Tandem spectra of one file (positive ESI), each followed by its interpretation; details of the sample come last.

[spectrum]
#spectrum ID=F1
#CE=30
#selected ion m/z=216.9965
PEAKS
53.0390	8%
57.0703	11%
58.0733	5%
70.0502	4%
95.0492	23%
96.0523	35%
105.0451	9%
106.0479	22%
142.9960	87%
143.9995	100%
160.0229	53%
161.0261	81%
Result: Precursor loses C2H2O3 to 142.9960. No confident formula. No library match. It comes off at 3.1 min.

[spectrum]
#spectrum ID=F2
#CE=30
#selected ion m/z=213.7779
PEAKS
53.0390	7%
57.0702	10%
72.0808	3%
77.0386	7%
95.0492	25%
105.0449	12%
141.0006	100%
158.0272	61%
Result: No confident formula. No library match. The spectrum may be mixed. It comes off at 3.1 min.

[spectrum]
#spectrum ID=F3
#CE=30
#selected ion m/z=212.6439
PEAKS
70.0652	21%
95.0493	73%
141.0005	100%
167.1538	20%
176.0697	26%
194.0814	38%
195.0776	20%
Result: No confident formula. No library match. It comes off at 5.1 min.

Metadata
Organism: Arabidopsis thaliana
Acquired on: Thermo Q Exactive HF hybrid Orbitrap
This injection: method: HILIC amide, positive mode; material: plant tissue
Title: Arabidopsis Nit1 knockout metabolomics
